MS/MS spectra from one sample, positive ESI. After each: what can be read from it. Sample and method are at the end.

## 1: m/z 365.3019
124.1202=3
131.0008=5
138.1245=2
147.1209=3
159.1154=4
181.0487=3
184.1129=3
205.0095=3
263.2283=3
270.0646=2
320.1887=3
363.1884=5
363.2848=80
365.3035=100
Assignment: Ion formula C21H42NaO3+; adduct and structure open. This ion alone may not settle the call. Eluted at 623 s.

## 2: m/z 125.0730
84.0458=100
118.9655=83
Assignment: Likely inorganic or metal-containing ion. This scan alone may not settle the call. Eluted at 623 s.

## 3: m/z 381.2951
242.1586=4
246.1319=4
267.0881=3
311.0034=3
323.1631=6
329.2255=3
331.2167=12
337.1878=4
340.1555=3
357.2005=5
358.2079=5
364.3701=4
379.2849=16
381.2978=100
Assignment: Tentative composition C21H42NaO4+. This scan alone may not settle the call. Eluted at 623 s.

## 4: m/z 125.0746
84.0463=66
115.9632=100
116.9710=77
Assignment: Likely inorganic or metal-containing ion. This scan alone may not settle the call. Eluted at 624 s.

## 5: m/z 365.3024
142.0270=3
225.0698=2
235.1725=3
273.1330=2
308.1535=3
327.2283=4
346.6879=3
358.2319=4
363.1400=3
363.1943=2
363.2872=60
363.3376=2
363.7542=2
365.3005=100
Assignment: Ion formula C21H42NaO3+; adduct and structure open. This ion alone may not settle the call. Eluted at 624 s.

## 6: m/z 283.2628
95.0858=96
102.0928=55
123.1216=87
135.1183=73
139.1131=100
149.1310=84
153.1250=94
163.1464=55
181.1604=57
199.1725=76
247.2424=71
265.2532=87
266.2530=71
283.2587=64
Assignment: Mass differences fit H2O to 265.2532, 2 H2O to 247.2424. By mass alone: 95.0858 C7H11+. Eluted at 625 s.

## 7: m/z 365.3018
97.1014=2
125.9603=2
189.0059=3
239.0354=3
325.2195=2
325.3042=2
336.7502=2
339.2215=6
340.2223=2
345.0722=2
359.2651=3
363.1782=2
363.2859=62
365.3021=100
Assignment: Ion formula C21H42NaO3+; adduct and structure open. This ion alone may not settle the call. Eluted at 625 s.

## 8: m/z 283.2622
83.0866=30 <C6H11+>
85.1018=20 <C6H13+>
93.0707=21 <C7H9+>
95.0860=20 <C7H11+>
97.1040=21
121.1003=19 <C9H13+>
149.1338=25
153.1292=23
163.1456=19
177.1619=27
247.2431=66 <C18H31+ loss of 2 H2O>
265.2508=100 <C18H33O+ loss of H2O>
266.2547=39
283.2643=43 <precursor>
Assignment: Ion C18H35O2+, likely [M+H]+ of C18H34O2; structure open. Class: Fatty Acyls. Eluted at 626 s.

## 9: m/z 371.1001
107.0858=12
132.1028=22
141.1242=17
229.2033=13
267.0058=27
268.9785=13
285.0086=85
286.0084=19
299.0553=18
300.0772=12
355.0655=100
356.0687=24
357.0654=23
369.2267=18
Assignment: By mass alone: 132.1028 C6H14NO2+, 107.0858 C8H11+. Eluted at 627 s.

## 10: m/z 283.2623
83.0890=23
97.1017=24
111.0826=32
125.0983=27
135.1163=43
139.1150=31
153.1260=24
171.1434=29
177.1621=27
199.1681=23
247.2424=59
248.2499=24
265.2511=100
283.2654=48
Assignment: Ion formula C18H35O2+; adduct and structure open. Eluted at 627 s.

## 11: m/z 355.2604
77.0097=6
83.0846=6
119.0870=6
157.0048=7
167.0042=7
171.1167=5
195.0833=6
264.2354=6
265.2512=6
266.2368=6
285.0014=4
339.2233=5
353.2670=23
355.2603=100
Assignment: Ion formula C24H35O2+; adduct and structure open. May be an in-source fragment. Eluted at 628 s.

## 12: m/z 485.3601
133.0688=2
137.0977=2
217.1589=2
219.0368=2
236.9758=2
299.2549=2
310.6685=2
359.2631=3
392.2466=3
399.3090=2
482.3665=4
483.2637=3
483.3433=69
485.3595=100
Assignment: Tentative composition C29H50NaO4+. This ion alone may not settle the call. Eluted at 629 s.

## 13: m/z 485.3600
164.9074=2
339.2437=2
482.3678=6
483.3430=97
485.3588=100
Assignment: Tentative composition C29H50NaO4+. This ion alone may not settle the call. Eluted at 630 s.

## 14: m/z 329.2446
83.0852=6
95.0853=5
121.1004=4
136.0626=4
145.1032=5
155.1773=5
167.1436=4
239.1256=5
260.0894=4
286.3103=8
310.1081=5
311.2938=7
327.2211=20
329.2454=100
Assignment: Tentative composition C20H34NaO2+. This ion alone may not settle the call. Eluted at 630 s.

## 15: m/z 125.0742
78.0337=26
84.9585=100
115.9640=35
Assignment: Likely inorganic or metal-containing ion. This scan alone may not settle the call. Eluted at 631 s.

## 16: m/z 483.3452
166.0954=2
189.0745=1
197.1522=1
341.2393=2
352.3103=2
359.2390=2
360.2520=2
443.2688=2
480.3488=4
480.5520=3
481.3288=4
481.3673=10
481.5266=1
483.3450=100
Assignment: Not annotated. Eluted at 631 s.

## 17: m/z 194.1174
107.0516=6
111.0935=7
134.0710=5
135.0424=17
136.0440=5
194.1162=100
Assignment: Ion formula C11H16NO2+; adduct and structure open. This scan alone may not settle the call. Eluted at 632 s.

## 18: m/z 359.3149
81.0717=11
83.0873=14
95.0863=24 <C7H11+>
97.1026=10
110.1056=10
111.1197=7
123.1168=9 <C9H15+>
137.1311=11
176.1521=7
267.2679=46 <C18H35O+ loss of C3H8O3>
268.2698=7
284.3060=7
341.3044=100 <C21H41O3+ loss of H2O>
342.3331=8
Assignment: Tentatively the lipid MG 18:0 (C21H42O4, [M+H]+). Eluted at 633 s.

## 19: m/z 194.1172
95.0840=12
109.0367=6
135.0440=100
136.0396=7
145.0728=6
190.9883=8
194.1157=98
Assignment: Mass differences fit C3H9N to 135.0440. Ranked ion formulas (unconfirmed): C11H16NO2+ 0.27. Eluted at 634 s.

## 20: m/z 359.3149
83.0855=9 <C6H11+>
85.1031=22
95.0875=12
97.1007=9 <C7H13+>
109.1014=9 <C8H13+>
110.1127=6
123.1187=7
249.2618=7
265.2533=11 <C18H33O+ loss of C3H10O3>
267.2676=100 <C18H35O+ loss of C3H8O3>
268.2755=26
285.2798=8 <C18H37O2+ loss of C3H6O2>
341.3045=60 <C21H41O3+ loss of H2O>
342.3066=30
Assignment: Probably MG 18:0, C21H42O4, as [M+H]+. Eluted at 635 s.

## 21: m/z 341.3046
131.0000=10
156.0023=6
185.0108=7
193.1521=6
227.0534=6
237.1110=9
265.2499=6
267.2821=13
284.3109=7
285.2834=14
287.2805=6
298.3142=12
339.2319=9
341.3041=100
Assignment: Tentative composition C21H41O3+. Eluted at 635 s.

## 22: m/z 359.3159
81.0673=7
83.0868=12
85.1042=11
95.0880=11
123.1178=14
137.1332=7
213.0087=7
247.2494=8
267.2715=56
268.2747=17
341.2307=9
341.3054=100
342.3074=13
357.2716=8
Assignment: Ion formula C21H43O4+; adduct and structure open. This scan alone may not settle the call. Eluted at 636 s.

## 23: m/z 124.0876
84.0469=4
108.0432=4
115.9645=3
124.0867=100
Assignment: Tentative composition C6H10N3+. This scan alone may not settle the call. Eluted at 637 s.

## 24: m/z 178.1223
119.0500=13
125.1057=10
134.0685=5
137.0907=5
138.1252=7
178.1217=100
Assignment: Ion formula C11H16NO+; adduct and structure open. Eluted at 637 s.

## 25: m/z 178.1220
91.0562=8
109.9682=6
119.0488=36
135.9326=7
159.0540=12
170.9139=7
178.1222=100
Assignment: Ion formula C11H16NO+; adduct and structure open. This scan alone may not settle the call. Eluted at 638 s.

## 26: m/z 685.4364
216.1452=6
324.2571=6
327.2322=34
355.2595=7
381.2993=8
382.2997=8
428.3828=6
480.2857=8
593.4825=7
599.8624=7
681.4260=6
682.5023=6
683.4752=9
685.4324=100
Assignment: Tentative composition C42H63NaO4P+. This ion alone may not settle the call. Eluted at 639 s.

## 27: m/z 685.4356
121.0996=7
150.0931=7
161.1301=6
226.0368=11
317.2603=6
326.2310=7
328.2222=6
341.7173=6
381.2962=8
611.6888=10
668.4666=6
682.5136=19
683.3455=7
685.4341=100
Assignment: Tentative composition C42H63NaO4P+. This ion alone may not settle the call. Eluted at 641 s.

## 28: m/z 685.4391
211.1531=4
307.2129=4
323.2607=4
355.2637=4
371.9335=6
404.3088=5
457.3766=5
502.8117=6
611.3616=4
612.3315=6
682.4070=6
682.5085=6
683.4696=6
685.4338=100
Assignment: Tentative composition C42H63NaO4P+. This ion alone may not settle the call. Eluted at 642 s.

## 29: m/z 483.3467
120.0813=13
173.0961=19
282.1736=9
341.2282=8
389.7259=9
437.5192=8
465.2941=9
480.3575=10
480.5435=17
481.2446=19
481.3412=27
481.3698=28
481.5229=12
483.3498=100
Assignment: By mass alone: 120.0813 C8H10N+. Eluted at 644 s.

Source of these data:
Sample origin: Mus musculus
MS platform: maXis
Run details: strain: FVB; method: reverse phase C18, ESI positive, maXis Impact HD; antibiotics: none; health: NASH driven HCC, TGFbRflox/flox; time: 5 months; treatment: high-fat diet; extract: ethanol-water (9:1); material: feces
Study: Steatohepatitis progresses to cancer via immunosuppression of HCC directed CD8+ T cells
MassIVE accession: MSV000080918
